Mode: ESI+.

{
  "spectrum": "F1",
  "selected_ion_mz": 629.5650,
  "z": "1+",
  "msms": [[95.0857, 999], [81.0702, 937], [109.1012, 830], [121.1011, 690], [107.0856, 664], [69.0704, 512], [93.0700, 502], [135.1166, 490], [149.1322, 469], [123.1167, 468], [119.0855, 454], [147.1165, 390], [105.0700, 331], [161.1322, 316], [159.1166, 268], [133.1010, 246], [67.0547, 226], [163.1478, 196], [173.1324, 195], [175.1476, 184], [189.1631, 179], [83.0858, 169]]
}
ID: Fragments with one fitting formula: 173.1324 C13H17+, 161.1322 C12H17+, 159.1166 C12H15+, 149.1322 C11H17+, 123.1167 C9H15+, 119.0855 C9H11+, 109.1012 C8H13+, 107.0856 C8H11+, 105.0700 C8H9+, 95.0857 C7H11+, 93.0700 C7H9+, 83.0858 C6H11+, 81.0702 C6H9+, 69.0704 C5H9+, 67.0547 C5H7+. tR 9.3 min.

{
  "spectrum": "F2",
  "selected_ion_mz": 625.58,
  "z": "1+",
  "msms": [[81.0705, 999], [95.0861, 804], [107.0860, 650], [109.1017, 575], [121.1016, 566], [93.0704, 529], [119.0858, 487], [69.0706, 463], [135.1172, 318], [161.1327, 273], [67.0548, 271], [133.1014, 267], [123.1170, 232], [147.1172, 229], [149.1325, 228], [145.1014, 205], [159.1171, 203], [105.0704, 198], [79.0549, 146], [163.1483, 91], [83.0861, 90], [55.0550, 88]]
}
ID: Fragments with one fitting formula: 163.1483 C12H19+, 161.1327 C12H17+, 159.1171 C12H15+, 149.1325 C11H17+, 147.1172 C11H15+, 145.1014 C11H13+, 123.1170 C9H15+, 119.0858 C9H11+, 109.1017 C8H13+, 107.0860 C8H11+, 105.0704 C8H9+, 95.0861 C7H11+, 93.0704 C7H9+. tR 9.4 min.

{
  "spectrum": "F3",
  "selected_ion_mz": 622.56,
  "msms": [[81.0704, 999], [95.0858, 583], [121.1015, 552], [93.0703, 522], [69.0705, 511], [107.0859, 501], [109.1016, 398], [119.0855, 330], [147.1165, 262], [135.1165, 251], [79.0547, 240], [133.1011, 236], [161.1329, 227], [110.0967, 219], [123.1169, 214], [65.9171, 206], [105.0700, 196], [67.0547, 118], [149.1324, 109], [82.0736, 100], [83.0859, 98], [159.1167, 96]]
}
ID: Fragments with one fitting formula: 161.1329 C12H17+, 159.1167 C12H15+, 149.1324 C11H17+, 147.1165 C11H15+, 123.1169 C9H15+, 119.0855 C9H11+, 110.0967 C7H12N+, 109.1016 C8H13+, 107.0859 C8H11+, 105.0700 C8H9+, 95.0858 C7H11+, 93.0703 C7H9+, 83.0859 C6H11+, 81.0704 C6H9+, 79.0547 C6H7+, 67.0547 C5H7+. tR 9.4 min.

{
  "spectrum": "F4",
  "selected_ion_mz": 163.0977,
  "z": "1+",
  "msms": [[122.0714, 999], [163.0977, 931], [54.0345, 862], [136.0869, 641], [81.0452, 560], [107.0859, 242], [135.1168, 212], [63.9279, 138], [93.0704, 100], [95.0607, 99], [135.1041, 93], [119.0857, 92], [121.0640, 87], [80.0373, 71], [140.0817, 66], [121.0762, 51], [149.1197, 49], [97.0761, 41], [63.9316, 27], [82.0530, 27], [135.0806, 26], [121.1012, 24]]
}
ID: Fragments with one fitting formula: 136.0869 C7H10N3+, 122.0714 C6H8N3+, 121.0762 C7H9N2+, 119.0857 C9H11+, 107.0859 C8H11+, 95.0607 C5H7N2+, 93.0704 C7H9+, 81.0452 C4H5N2+. tR 9.5 min.

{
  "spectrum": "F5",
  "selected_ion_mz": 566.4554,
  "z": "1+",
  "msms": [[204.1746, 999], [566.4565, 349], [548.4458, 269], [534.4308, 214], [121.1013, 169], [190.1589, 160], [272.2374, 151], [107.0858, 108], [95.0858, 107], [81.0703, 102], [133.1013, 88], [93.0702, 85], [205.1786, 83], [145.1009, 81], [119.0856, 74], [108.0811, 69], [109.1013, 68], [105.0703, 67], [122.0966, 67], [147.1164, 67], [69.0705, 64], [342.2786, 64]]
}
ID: Fragments with one fitting formula: 145.1009 C11H13+, 122.0966 C8H12N+, 119.0856 C9H11+, 109.1013 C8H13+, 108.0811 C7H10N+, 107.0858 C8H11+, 105.0703 C8H9+, 95.0858 C7H11+, 93.0702 C7H9+, 81.0703 C6H9+. tR 9.6 min.

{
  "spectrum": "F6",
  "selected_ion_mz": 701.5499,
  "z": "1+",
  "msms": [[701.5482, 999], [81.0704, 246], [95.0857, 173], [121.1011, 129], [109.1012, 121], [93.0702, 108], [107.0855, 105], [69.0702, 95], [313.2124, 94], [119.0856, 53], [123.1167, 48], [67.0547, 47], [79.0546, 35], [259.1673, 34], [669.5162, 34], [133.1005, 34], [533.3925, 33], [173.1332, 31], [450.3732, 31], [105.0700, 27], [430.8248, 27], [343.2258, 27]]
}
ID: Fragments with one fitting formula: 123.1167 C9H15+, 119.0856 C9H11+, 109.1012 C8H13+, 107.0855 C8H11+, 105.0700 C8H9+, 95.0857 C7H11+, 93.0702 C7H9+, 81.0704 C6H9+, 79.0546 C6H7+, 69.0702 C5H9+, 67.0547 C5H7+. tR 9.8 min.

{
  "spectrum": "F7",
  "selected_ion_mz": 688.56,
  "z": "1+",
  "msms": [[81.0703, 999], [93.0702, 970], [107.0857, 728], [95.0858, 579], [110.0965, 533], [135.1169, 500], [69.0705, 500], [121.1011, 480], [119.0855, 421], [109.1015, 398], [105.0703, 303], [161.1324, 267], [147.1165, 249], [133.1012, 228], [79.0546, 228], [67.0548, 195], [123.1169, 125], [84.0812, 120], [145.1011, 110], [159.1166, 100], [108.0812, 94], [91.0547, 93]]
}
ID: Fragments with one fitting formula: 161.1324 C12H17+, 159.1166 C12H15+, 147.1165 C11H15+, 145.1011 C11H13+, 123.1169 C9H15+, 119.0855 C9H11+, 110.0965 C7H12N+, 109.1015 C8H13+, 108.0812 C7H10N+, 107.0857 C8H11+, 105.0703 C8H9+, 95.0858 C7H11+, 93.0702 C7H9+, 91.0547 C7H7+, 84.0812 C5H10N+, 81.0703 C6H9+, 79.0546 C6H7+. tR 9.8 min.

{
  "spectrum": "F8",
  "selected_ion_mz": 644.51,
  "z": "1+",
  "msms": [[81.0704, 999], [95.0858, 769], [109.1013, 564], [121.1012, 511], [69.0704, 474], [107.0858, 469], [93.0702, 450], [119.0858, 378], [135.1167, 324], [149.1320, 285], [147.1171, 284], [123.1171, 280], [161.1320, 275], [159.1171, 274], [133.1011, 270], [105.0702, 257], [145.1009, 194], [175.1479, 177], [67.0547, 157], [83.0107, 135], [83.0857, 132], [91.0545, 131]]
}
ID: Fragments with one fitting formula: 159.1171 C12H15+, 147.1171 C11H15+, 145.1009 C11H13+, 123.1171 C9H15+, 119.0858 C9H11+, 109.1013 C8H13+, 107.0858 C8H11+, 105.0702 C8H9+, 95.0858 C7H11+, 93.0702 C7H9+, 91.0545 C7H7+, 83.0857 C6H11+, 81.0704 C6H9+, 67.0547 C5H7+. tR 9.9 min.

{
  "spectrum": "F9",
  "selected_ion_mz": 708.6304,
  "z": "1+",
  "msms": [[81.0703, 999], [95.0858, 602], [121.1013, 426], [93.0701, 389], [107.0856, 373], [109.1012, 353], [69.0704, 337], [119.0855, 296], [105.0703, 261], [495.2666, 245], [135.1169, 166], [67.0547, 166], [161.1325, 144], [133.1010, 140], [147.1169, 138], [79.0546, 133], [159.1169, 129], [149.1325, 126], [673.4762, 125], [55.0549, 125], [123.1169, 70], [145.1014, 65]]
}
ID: Fragments with one fitting formula: 161.1325 C12H17+, 159.1169 C12H15+, 149.1325 C11H17+, 147.1169 C11H15+, 145.1014 C11H13+, 123.1169 C9H15+, 119.0855 C9H11+, 109.1012 C8H13+, 107.0856 C8H11+, 105.0703 C8H9+, 95.0858 C7H11+, 93.0701 C7H9+, 81.0703 C6H9+, 79.0546 C6H7+, 69.0704 C5H9+, 67.0547 C5H7+. tR 9.9 min.

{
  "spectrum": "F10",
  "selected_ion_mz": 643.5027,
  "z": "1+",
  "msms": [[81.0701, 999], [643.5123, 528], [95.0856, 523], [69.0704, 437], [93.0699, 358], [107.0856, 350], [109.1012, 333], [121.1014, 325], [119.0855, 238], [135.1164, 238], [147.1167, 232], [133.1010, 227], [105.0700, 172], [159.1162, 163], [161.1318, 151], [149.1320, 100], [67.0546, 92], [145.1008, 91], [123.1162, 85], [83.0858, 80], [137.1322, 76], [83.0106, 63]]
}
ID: Fragments with one fitting formula: 147.1167 C11H15+, 145.1008 C11H13+, 137.1322 C10H17+, 119.0855 C9H11+, 109.1012 C8H13+, 107.0856 C8H11+, 105.0700 C8H9+, 95.0856 C7H11+, 93.0699 C7H9+, 83.0858 C6H11+, 81.0701 C6H9+, 69.0704 C5H9+, 67.0546 C5H7+. tR 10.2 min.

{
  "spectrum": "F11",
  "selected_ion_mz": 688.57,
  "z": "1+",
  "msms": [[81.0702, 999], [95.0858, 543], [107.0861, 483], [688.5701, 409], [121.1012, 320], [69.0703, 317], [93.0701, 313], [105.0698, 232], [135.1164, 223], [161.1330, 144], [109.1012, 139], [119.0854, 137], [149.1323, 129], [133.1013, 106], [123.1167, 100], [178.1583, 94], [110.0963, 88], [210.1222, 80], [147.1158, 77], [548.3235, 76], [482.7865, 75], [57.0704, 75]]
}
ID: Fragments with one fitting formula: 161.1330 C12H17+, 149.1323 C11H17+, 123.1167 C9H15+, 119.0854 C9H11+, 110.0963 C7H12N+, 109.1012 C8H13+, 107.0861 C8H11+, 105.0698 C8H9+, 95.0858 C7H11+, 93.0701 C7H9+, 81.0702 C6H9+, 69.0703 C5H9+. tR 10.6 min.

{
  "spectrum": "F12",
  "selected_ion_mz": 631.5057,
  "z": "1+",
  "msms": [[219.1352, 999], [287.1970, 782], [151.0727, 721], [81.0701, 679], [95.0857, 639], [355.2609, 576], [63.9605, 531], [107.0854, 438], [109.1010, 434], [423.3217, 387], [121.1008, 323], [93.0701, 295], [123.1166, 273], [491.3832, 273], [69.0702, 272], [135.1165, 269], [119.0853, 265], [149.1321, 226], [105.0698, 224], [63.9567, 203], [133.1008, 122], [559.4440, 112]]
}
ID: Fragments with one fitting formula: 123.1166 C9H15+, 119.0853 C9H11+, 109.1010 C8H13+, 107.0854 C8H11+, 105.0698 C8H9+, 95.0857 C7H11+, 93.0701 C7H9+, 81.0701 C6H9+, 69.0702 C5H9+. tR 10.7 min.

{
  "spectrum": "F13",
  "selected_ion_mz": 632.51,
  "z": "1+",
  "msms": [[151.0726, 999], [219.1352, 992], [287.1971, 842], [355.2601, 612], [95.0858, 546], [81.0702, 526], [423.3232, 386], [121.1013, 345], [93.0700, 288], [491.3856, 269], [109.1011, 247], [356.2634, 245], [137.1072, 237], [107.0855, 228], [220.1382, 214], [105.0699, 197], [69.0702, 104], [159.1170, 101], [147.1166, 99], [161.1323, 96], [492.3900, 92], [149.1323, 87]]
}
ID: Fragments with one fitting formula: 161.1323 C12H17+, 159.1170 C12H15+, 149.1323 C11H17+, 147.1166 C11H15+, 137.1072 C8H13N2+, 109.1011 C8H13+, 107.0855 C8H11+, 105.0699 C8H9+, 95.0858 C7H11+, 93.0700 C7H9+, 81.0702 C6H9+, 69.0702 C5H9+. tR 10.7 min.

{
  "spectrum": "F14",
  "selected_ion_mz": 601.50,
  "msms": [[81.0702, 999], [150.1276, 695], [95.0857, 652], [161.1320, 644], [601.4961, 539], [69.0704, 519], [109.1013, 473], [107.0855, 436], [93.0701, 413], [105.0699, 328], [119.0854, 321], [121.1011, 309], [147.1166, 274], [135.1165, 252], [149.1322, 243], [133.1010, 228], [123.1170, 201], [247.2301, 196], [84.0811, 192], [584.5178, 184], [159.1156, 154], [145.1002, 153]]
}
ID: Fragments with one fitting formula: 150.1276 C10H16N+, 149.1322 C11H17+, 147.1166 C11H15+, 123.1170 C9H15+, 119.0854 C9H11+, 109.1013 C8H13+, 107.0855 C8H11+, 105.0699 C8H9+, 95.0857 C7H11+, 93.0701 C7H9+, 84.0811 C5H10N+, 81.0702 C6H9+, 69.0704 C5H9+. Often a marker: 84.0811 (lysine or pipecolate immonium); isomers are possible. tR 10.7 min.

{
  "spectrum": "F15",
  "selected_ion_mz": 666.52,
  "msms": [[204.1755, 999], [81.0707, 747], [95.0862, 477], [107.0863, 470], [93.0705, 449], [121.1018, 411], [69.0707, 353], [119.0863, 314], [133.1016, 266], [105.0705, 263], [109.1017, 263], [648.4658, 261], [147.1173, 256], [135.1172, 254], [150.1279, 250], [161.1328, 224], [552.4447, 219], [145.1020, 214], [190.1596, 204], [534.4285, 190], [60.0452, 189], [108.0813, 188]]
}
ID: Fragments with one fitting formula: 161.1328 C12H17+, 150.1279 C10H16N+, 147.1173 C11H15+, 109.1017 C8H13+, 108.0813 C7H10N+, 105.0705 C8H9+. tR 10.7 min.

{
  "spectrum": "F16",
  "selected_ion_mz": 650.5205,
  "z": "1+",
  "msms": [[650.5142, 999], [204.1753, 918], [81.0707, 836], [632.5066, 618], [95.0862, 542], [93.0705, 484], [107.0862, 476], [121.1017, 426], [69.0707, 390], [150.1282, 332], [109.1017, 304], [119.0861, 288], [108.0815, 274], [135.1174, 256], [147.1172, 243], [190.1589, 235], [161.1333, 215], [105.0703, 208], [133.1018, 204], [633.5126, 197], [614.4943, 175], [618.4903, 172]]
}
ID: Fragments with one fitting formula: 150.1282 C10H16N+, 147.1172 C11H15+, 119.0861 C9H11+, 109.1017 C8H13+, 105.0703 C8H9+. tR 10.7 min.

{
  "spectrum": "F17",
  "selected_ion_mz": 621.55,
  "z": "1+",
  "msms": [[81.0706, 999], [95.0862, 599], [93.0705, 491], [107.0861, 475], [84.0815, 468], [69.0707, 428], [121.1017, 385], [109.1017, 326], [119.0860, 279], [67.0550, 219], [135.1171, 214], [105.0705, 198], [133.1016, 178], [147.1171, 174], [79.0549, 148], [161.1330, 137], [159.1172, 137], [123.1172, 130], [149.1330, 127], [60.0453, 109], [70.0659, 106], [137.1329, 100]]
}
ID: Fragments with one fitting formula: 161.1330 C12H17+, 159.1172 C12H15+, 149.1330 C11H17+, 147.1171 C11H15+, 137.1329 C10H17+, 123.1172 C9H15+, 119.0860 C9H11+, 109.1017 C8H13+, 107.0861 C8H11+, 105.0705 C8H9+. tR 10.7 min.

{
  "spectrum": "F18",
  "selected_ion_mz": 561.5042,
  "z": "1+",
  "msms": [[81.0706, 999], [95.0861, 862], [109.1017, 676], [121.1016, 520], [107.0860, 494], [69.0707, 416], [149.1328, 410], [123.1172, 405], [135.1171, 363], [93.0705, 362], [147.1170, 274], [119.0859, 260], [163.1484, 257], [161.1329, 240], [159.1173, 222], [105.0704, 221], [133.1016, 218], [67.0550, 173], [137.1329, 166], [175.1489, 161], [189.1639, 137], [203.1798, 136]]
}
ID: Fragments with one fitting formula: 163.1484 C12H19+, 161.1329 C12H17+, 159.1173 C12H15+, 149.1328 C11H17+, 147.1170 C11H15+, 137.1329 C10H17+, 123.1172 C9H15+, 119.0859 C9H11+, 109.1017 C8H13+, 107.0860 C8H11+, 105.0704 C8H9+. tR 10.7 min.

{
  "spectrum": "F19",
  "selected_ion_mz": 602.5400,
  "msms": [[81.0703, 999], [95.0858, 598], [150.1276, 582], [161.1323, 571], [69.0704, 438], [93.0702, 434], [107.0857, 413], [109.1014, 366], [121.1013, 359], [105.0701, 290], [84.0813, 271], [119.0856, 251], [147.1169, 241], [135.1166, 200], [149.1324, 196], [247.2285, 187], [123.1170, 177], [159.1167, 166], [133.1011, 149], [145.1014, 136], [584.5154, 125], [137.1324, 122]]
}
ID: Fragments with one fitting formula: 161.1323 C12H17+, 159.1167 C12H15+, 150.1276 C10H16N+, 149.1324 C11H17+, 147.1169 C11H15+, 145.1014 C11H13+, 137.1324 C10H17+, 123.1170 C9H15+, 119.0856 C9H11+, 109.1014 C8H13+, 107.0857 C8H11+, 105.0701 C8H9+, 95.0858 C7H11+, 93.0702 C7H9+, 84.0813 C5H10N+, 81.0703 C6H9+, 69.0704 C5H9+. Often a marker: 84.0813 (lysine or pipecolate immonium); isomers are possible. tR 10.7 min.

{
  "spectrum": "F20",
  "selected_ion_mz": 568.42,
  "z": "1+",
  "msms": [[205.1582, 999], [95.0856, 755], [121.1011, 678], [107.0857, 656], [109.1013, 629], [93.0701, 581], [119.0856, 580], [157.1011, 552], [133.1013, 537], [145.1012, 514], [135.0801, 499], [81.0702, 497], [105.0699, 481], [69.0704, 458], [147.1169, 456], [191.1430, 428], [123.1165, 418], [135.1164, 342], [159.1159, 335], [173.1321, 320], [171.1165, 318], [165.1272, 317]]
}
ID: Fragments with one fitting formula: 165.1272 C11H17O+, 157.1011 C12H13+, 147.1169 C11H15+, 145.1012 C11H13+, 135.0801 C9H11O+, 123.1165 C9H15+, 119.0856 C9H11+, 109.1013 C8H13+, 107.0857 C8H11+, 105.0699 C8H9+, 95.0856 C7H11+, 93.0701 C7H9+, 81.0702 C6H9+, 69.0704 C5H9+. tR 10.8 min.

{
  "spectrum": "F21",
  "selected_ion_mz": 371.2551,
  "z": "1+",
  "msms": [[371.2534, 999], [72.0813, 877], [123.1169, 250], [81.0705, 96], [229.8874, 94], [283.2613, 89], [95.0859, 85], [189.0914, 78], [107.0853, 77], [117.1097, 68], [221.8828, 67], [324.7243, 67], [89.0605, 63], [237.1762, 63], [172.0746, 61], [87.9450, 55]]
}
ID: Fragments with one fitting formula: 123.1169 C9H15+, 107.0853 C8H11+, 95.0859 C7H11+, 81.0705 C6H9+, 72.0813 C4H10N+. tR 10.8 min.

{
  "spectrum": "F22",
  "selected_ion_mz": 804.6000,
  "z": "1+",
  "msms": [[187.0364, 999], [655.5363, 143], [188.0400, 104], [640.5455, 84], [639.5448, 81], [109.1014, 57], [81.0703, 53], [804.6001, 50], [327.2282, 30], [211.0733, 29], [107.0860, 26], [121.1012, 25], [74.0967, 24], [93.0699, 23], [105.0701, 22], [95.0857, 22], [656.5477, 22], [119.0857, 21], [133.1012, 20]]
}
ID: Best ion formula, uncertain: C53H80NaO4+. The selected precursor is its M+1 isotope peak. tR 11.0 min.

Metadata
Source: Euphorbiaceae
Mass spectrometer: Q-Exactive Plus
Preparation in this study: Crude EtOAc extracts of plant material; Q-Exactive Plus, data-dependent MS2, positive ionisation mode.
Method: Q-Exactive Plus, ddMS2, positive mode
Material: plant crude extract
Extract: ethyl acetate
Setting: New Caledonia
Data set: New Caledonian Euphorbiaceae part1
Keywords: euphorbiaceae, new-caledonia
